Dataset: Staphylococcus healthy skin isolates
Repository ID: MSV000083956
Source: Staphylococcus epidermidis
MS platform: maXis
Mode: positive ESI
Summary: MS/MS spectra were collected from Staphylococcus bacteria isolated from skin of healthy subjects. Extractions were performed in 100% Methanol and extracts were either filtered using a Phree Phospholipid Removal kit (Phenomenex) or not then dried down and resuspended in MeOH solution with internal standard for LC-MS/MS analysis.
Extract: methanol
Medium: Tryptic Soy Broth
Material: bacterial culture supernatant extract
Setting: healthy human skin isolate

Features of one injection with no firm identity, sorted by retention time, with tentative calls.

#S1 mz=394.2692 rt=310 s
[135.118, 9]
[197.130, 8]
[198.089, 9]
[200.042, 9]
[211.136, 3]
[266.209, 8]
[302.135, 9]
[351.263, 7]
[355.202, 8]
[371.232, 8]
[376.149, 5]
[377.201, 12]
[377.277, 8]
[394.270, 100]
Composition C19H37N3NaO4+; not identified further. This ion alone may not settle the call.

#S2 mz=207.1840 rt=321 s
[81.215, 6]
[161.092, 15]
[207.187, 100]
Ion formula probably C13H23N2+. A better scan would help confirm this.

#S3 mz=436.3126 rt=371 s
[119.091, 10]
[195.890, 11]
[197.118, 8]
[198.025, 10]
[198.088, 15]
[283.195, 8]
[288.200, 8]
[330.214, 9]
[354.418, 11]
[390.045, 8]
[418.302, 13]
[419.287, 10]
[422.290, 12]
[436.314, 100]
Composition C22H43N3NaO4+; not identified further. This ion alone may not settle the call.

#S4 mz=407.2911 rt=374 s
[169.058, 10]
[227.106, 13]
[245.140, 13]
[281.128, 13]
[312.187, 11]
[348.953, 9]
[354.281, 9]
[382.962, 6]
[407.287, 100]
Ion formula probably C21H40N2NaO4+. This ion alone may not settle the call.

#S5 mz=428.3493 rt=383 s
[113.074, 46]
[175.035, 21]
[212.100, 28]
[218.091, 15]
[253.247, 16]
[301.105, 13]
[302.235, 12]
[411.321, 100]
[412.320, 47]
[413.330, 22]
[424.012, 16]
Ion formula probably C23H46N3O4+. A better scan would help confirm this.

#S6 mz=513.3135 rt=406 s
[130.088, 9]
[245.115, 8]
[246.120, 11]
[253.842, 6]
[316.882, 5]
[341.302, 100] C21H41O3+ loss of C3H9O6P
[342.305, 21]
[343.295, 13]
[421.272, 12] C21H42O6P+ loss of C3H8O3
[469.225, 6]
[477.239, 12]
[477.288, 16]
[478.286, 17]
A weak lead: LPG 18:0, C24H49O9P, [M+H]+. A better scan would help confirm this.

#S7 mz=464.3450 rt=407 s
[152.086, 7]
[198.085, 7]
[199.095, 8]
[217.121, 6]
[218.944, 7]
[229.152, 4]
[251.129, 8] C14H19O4+
[421.348, 5]
[447.332, 9]
[448.309, 7] C23H43N3NaO4+ loss of CH4
[449.340, 4]
[462.501, 7]
[464.348, 100] C24H47N3NaO4+ precursor
Ion formula probably C24H47N3NaO4+. This ion alone may not settle the call.

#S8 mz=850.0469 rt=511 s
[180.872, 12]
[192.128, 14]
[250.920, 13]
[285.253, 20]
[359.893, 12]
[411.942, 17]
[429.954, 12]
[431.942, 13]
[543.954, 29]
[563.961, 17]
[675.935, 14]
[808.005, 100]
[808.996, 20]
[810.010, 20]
Precursor loses C3H6 to 808.005. Formula: undetermined. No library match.
